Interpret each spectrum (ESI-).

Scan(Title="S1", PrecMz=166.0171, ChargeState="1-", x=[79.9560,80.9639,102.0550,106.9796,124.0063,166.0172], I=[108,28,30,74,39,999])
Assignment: [M-H]- of C4H9NO4S, probably N-Acetyltaurine, CC(=O)NCCS(=O)(=O)O. Class: Organic sulfonic acids and derivatives. Estimated probability 0.75. RT = 388 s Energy setting: 30.
Ranked candidates for C4H9NO4S [M-H]-: N-Acetyltaurine, CC(=O)NCCS(=O)(=O)O 0.75 | not listed 0.25
Assigned peaks: m/z 80.9639 HO3S- (C4H7NO lost) | m/z 102.0550 C4H8NO2- (O2S lost) | m/z 106.9796 C2H3O3S- (C2H5NO lost) | m/z 124.0063 C2H6NO3S- taurine | m/z 166.0172 C4H8NO4S- (precursor)

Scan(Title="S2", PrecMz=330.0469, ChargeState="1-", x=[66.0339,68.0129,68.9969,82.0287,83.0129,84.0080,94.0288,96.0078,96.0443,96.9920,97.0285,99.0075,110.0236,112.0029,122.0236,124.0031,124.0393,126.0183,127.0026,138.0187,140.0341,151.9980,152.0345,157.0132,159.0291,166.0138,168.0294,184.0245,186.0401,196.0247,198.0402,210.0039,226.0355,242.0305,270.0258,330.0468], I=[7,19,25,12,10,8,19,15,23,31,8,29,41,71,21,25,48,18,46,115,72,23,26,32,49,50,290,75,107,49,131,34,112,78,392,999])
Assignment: Small ions: 140.0341 C6H6NO3-, 127.0026 C5H3O4-, 112.0029 C4H2NO3-, 110.0236 C5H4NO2-. RT = 387 s Energy setting: 30.

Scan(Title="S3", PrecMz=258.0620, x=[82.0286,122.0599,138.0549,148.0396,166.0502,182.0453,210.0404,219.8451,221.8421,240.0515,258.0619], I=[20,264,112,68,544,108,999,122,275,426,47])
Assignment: Ion formula probably C10H12NO7-. Estimated probability 0.50. RT = 386 s Energy setting: 30.
Assigned peaks: m/z 122.0599 C7H8NO- | m/z 138.0549 C7H8NO2- | m/z 148.0396 C8H6NO2- | m/z 166.0502 C8H8NO3- (C2H4O4 lost) | m/z 182.0453 C8H8NO4- (C2H4O3 lost) | m/z 210.0404 C9H8NO5- (CH4O2 lost) | m/z 258.0619 C10H12NO7- (precursor)

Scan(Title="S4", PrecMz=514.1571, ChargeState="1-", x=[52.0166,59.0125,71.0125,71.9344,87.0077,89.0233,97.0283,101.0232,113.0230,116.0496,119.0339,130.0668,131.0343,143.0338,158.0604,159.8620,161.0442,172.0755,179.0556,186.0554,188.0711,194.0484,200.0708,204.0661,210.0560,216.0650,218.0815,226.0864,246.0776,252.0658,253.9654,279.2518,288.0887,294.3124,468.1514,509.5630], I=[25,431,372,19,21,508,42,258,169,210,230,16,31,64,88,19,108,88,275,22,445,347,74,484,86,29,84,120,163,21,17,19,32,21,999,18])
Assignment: Composition C22H28NO13-; not identified further. Estimated probability 0.94. RT = 381 s Energy setting: 30.
Assigned peaks: m/z 59.0125 C2H3O2- | m/z 71.0125 C3H3O2- | m/z 89.0233 C3H5O3- | m/z 97.0283 C5H5O2- | m/z 101.0232 C4H5O3- | m/z 113.0230 C5H5O3- | m/z 116.0496 C8H6N- | m/z 119.0339 C4H7O4- | m/z 143.0338 C6H7O4- | m/z 158.0604 C10H8NO- | m/z 161.0442 C6H9O5- | m/z 172.0755 C11H10NO- | m/z 179.0556 C6H11O6- | m/z 188.0711 C11H10NO2- | m/z 200.0708 C12H10NO2- | m/z 204.0661 C11H10NO3- | m/z 210.0560 C13H8NO2- | m/z 218.0815 C12H12NO3- | m/z 226.0864 C14H12NO2-

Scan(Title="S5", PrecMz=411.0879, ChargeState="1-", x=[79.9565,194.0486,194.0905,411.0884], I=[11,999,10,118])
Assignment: Ion formula probably C12H24N2NaO8S2-. Another ion of the same compound would help confirm this. Estimated probability 0.83. RT = 382 s Energy setting: 30.
Assigned peaks: m/z 194.0486 C6H12NO4S- | m/z 411.0884 C12H24N2NaO8S2- (precursor)

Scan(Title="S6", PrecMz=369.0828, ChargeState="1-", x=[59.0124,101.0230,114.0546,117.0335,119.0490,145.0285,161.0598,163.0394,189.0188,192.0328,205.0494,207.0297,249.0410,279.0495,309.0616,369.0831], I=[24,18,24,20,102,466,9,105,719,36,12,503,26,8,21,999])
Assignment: Precursor loses C6H10O5 to 207.0297, C6H12O6 to 189.0188. Candidate ion formulas, none certain: C17H13N4O6- (100% of fragment height). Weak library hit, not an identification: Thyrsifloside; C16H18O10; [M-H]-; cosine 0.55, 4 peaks. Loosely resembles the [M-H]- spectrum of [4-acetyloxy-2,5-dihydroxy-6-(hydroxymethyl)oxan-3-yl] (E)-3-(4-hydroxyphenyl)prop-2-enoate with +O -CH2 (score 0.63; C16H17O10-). RT = 390 s Energy setting: 30.

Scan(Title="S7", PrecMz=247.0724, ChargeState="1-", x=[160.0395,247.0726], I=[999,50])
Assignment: Likely formula C12H12N2O4 ([M-H]-, ion C12H11N2O4-). A better scan would help confirm this. Estimated probability 0.92. RT = 392 s Energy setting: 30.
Assigned peaks: m/z 160.0395 C9H6NO2- (C3H5NO2 lost) | m/z 247.0726 C12H11N2O4- (precursor)

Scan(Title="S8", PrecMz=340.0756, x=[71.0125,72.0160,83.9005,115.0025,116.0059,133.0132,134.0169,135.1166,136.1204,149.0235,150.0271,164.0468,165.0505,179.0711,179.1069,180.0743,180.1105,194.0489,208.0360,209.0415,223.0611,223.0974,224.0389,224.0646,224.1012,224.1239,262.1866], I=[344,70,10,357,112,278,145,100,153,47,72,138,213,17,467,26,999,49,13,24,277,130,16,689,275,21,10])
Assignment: Composition C15H15O9-; not identified further. The selected precursor is its M+1 isotope peak. The spectrum may be mixed. RT = 389 s Energy setting: 30.

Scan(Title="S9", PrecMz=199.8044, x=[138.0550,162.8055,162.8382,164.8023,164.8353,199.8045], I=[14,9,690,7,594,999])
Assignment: Reads as inorganic or metal-containing ion. A better scan would help confirm this. Estimated probability 0.78. RT = 394 s Energy setting: 30.

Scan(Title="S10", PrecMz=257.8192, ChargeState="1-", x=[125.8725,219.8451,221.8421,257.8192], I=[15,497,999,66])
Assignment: Reads as inorganic or metal-containing ion. A better scan would help confirm this. Estimated probability 0.78. RT = 394 s Energy setting: 30.

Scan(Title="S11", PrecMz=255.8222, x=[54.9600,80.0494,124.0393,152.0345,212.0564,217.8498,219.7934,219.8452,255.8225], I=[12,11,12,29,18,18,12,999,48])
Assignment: Reads as inorganic or metal-containing ion. Estimated probability 0.80. RT = 394 s Energy setting: 30.

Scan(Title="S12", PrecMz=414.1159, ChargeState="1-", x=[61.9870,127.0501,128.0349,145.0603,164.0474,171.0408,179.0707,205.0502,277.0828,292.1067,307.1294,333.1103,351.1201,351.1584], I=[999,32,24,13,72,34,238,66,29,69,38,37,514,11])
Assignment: Unassigned. RT = 387 s Energy setting: 30.

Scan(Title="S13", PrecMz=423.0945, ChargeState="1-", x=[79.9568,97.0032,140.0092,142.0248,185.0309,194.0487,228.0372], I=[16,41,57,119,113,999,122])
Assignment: No confident match or formula. RT = 383 s Energy setting: 30.

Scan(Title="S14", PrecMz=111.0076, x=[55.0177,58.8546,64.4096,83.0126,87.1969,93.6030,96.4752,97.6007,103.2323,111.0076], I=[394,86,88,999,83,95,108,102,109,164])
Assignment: Likely formula C5H4O3 ([M-H]-, ion C5H3O3-). Estimated probability 0.87. RT = 391 s Energy setting: 30.
Ranked candidates for C5H4O3 [M-H]-: 3-hydroxy-2H-pyran-2-one, O=c1occcc1O 0.12 | 3-Hydroxy-4H-pyran-4-one, O=c1ccocc1O 0.07 | 4-hydroxyfuran-3-carbaldehyde, O=Cc1cocc1O 0.06 | 5-hydroxyfuran-2-carbaldehyde, O=Cc1ccc(O)o1 0.04 | 5-oxo-2H-furan-3-carbaldehyde, O=CC1=CC(=O)OC1 0.03 | not listed 0.68
Assigned peaks: m/z 55.0177 C3H3O- (C2O2 lost) | m/z 83.0126 C4H3O2- (CO lost) | m/z 111.0076 C5H3O3- (precursor)

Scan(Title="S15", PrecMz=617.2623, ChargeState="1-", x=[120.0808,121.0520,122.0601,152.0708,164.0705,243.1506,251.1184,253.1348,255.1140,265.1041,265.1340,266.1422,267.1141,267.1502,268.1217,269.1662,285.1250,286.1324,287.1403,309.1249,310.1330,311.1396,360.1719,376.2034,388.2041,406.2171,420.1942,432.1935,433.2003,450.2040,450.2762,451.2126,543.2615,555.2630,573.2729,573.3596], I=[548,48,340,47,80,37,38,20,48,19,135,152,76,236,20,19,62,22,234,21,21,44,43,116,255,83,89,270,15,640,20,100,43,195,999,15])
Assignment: Small ions: 120.0808 C8H10N-. Candidate ion formulas, none certain: C38H37N2O6- (94% of fragment height). RT = 385 s Energy setting: 30.

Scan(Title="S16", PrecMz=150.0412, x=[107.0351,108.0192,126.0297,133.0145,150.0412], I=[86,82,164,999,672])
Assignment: Composition C5H4N5O-; not identified further. A better scan would help confirm this. Estimated probability 0.96. RT = 382 s Energy setting: 30.
Assigned peaks: m/z 107.0351 C4H3N4- (HNCO lost) | m/z 108.0192 C4H2N3O- (CH2N2 lost) | m/z 150.0412 C5H4N5O- (precursor)

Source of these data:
Organism: Arabidopsis thaliana
MS platform: Thermo Q Exactive HF hybrid Orbitrap
Method: HILIC amide, negative mode
Material: plant tissue
Title: Arabidopsis Nit1 knockout metabolomics
Accession: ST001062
